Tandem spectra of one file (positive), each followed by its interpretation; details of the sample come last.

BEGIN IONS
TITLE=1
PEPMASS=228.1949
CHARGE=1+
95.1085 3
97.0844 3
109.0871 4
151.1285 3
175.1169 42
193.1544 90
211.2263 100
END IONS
Tentative composition C13H26NO2+. This scan alone may not settle the call. Some main peaks are unassigned, so the spectrum may be mixed. RT = 9.7 min

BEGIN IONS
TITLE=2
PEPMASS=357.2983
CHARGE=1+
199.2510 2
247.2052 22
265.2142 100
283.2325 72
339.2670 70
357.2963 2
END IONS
Ion formula C21H41O4+; adduct and structure open. This scan alone may not settle the call. Some main peaks are unassigned, so the spectrum may be mixed. RT = 9.8 min

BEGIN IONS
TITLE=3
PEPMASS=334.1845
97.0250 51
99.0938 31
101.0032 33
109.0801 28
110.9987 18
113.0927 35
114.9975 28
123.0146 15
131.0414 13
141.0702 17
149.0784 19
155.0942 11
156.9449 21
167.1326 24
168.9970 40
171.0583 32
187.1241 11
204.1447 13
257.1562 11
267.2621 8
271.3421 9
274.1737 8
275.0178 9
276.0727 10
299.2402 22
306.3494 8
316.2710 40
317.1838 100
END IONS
Ion formula C15H28NO7+; adduct and structure open. This scan alone may not settle the call. Some main peaks are unassigned, so the spectrum may be mixed. RT = 9.8 min

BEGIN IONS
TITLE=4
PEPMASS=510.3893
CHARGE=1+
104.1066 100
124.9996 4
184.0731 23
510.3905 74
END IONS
Probably LPC O-18:0, C26H56NO6P, as [M+H]+. RT = 9.8 min.
Annotated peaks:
- 104.1066: C5H14NO+
- 124.9996: C2H6O4P+
- 184.0731: C5H15NO4P+
- 510.3905: precursor

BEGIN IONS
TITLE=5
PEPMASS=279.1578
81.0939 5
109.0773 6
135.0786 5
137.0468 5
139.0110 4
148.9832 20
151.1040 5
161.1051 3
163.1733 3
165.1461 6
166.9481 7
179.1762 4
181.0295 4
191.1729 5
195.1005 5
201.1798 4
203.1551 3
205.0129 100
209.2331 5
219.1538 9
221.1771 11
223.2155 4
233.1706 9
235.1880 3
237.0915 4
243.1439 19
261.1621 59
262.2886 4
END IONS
Ion formula C16H23O4+; adduct and structure open. This scan alone may not settle the call. Some main peaks are unassigned, so the spectrum may be mixed. RT = 9.9 min

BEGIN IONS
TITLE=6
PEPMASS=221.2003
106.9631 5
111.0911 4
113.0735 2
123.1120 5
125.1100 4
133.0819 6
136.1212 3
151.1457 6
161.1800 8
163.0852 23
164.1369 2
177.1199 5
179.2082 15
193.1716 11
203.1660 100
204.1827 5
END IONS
Tentative composition C14H25N2+. RT = 9.9 min.
Annotated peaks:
- 111.0911: C6H11N2+
- 203.1660: C14H21N+•

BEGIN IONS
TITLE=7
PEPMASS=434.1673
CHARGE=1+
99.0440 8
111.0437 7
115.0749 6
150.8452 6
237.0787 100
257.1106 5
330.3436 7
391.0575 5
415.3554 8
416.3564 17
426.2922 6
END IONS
Small ions: 115.0749 C6H11O2+, 111.0437 C6H7O2+, 99.0440 C5H7O2+. RT = 10.1 min

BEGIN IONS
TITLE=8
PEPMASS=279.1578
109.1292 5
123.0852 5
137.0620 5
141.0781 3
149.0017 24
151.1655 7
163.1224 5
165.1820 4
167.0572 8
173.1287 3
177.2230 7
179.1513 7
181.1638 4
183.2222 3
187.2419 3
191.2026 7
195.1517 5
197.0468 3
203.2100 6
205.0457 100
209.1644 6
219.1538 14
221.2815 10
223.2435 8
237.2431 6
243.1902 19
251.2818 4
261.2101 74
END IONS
Ion formula C16H23O4+; adduct and structure open. This scan alone may not settle the call. Some main peaks are unassigned, so the spectrum may be mixed. RT = 10.1 min

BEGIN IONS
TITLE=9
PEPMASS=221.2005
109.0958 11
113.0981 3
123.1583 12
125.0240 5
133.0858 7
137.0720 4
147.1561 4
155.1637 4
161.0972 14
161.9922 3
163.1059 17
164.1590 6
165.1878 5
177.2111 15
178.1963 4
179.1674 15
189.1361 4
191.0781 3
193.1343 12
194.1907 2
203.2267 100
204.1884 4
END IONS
Precursor loses CO2 to 177.2111. RT = 10.2 min

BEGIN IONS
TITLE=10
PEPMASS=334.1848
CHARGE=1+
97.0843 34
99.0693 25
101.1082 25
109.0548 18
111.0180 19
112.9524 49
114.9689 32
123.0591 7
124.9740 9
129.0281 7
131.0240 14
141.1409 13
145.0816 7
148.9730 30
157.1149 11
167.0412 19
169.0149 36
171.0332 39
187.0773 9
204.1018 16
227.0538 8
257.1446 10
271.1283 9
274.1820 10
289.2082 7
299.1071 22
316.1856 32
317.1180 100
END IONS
Tentative composition C15H28NO7+. This scan alone may not settle the call. Some main peaks are unassigned, so the spectrum may be mixed. RT = 10.2 min

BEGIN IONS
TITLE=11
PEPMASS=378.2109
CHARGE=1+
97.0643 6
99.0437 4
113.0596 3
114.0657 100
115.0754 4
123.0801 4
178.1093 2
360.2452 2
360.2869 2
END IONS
Small ions: 114.0657 C4H8N3O+, 97.0643 C6H9O+. Ranked ion formulas (unconfirmed): C18H28N5O4+ (72% of fragment height). RT = 10.2 min

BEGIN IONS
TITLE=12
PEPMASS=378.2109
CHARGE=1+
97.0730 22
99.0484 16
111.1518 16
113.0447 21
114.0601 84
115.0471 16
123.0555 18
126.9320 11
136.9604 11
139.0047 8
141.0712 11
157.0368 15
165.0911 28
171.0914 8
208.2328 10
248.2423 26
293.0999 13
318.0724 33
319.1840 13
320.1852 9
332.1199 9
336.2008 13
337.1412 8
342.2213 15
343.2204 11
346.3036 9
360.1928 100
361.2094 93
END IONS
Precursor loses C2H2O to 336.2008. Small ions: 171.0914 C11H11N2+. RT = 10.3 min

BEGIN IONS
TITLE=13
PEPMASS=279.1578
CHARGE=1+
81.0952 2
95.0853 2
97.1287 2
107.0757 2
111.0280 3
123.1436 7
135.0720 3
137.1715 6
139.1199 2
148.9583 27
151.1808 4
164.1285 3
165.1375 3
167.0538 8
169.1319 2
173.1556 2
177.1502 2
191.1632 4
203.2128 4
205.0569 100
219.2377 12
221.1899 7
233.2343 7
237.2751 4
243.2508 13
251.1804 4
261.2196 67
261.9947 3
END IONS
Ion formula C16H23O4+; adduct and structure open. This scan alone may not settle the call. Some main peaks are unassigned, so the spectrum may be mixed. RT = 10.3 min

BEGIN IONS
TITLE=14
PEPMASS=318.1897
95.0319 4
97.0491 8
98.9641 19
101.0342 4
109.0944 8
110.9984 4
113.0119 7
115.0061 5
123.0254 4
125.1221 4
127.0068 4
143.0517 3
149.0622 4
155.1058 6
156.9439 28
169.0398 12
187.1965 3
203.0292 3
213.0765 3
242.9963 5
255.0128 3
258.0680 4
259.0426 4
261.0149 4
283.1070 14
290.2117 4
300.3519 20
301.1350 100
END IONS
Ion formula C15H28NO6+; adduct and structure open. This scan alone may not settle the call. Some main peaks are unassigned, so the spectrum may be mixed. RT = 10.3 min

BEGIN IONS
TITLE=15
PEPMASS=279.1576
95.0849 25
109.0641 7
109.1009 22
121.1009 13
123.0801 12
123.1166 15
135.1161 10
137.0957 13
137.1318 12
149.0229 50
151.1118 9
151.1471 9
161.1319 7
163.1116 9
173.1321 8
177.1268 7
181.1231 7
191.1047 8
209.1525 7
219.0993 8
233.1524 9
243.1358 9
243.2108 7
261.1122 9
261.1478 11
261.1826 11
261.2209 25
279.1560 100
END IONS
Likely formula C16H22O4 ([M+H]+, ion C16H23O4+). RT = 10.5 min.
Chance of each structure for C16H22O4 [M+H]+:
- Dibutyl phthalate, CCCCOC(=O)c1ccccc1C(=O)OCCCC (16%)
- Octyl hydrogen phthalate, CCCCCCCCOC(=O)c1ccccc1C(=O)O (5%)
- not listed (79%)
Annotated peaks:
- 95.0849: C7H11+
- 109.0641: C7H9O+
- 109.1009: C8H13+
- 121.1009: C9H13+
- 123.0801: C8H11O+
- 123.1166: C9H15+
- 135.1161: C10H15+
- 137.0957: C9H13O+
- 137.1318: C10H17+
- 149.0229: C8H5O3+
- 151.1118: C10H15O+
- 151.1471: C11H19+
- 161.1319: C12H17+
- 163.1116: C11H15O+
- 173.1321: C13H17+
- 177.1268: C12H17O+
- 209.1525: C13H21O2+
- 233.1524: C15H21O2+
- 261.1478: C16H21O3+
- 279.1560: precursor

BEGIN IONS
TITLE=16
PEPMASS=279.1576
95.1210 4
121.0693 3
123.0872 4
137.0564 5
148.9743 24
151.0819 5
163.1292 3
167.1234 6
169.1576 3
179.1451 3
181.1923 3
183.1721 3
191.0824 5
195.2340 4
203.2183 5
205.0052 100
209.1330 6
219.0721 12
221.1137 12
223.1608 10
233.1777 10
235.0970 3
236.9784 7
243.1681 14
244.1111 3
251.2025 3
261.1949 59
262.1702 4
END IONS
Ion formula C16H23O4+; adduct and structure open. This scan alone may not settle the call. Some main peaks are unassigned, so the spectrum may be mixed. RT = 10.5 min

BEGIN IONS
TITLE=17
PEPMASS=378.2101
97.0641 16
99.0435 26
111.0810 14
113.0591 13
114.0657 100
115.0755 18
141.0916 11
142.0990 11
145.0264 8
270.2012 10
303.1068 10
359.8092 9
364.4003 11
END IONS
Tentative composition C17H32NO8+. The call may need more than this one scan. RT = 10.5 min

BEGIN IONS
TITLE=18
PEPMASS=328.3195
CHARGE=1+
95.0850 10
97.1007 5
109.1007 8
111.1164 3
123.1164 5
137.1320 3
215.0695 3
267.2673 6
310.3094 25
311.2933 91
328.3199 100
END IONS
Likely NAE 18:0, CCCCCCCCCCCCCCCCCC(=O)NCCO or a close isomer (C20H41NO2, [M+H]+). Class: Organonitrogen compounds. RT = 10.7 min.
Chance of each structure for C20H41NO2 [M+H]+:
- NAE 18:0, CCCCCCCCCCCCCCCCCC(=O)NCCO (70%)
- not listed (30%)
Annotated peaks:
- 95.0850: C7H11+
- 97.1007: C7H13+
- 109.1007: C8H13+
- 123.1164: C9H15+
- 267.2673: C18H35O+
- 310.3094: C20H40NO+
- 311.2933: C20H39O2+
- 328.3199: precursor

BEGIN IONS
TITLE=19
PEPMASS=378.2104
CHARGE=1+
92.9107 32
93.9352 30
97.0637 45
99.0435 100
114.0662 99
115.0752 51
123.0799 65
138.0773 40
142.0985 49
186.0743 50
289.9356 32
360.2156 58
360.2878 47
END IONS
Tentative composition C17H32NO8+. The call may need more than this one scan. RT = 10.8 min.
Annotated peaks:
- 97.0637: C6H9O+
- 99.0435: C5H7O2+
- 115.0752: C6H11O2+
- 123.0799: C8H11O+

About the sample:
MS platform: LTQ Velos ETD
Run type: pooled QC
Method: LC-MS/MS lipidomics positive mode
Title: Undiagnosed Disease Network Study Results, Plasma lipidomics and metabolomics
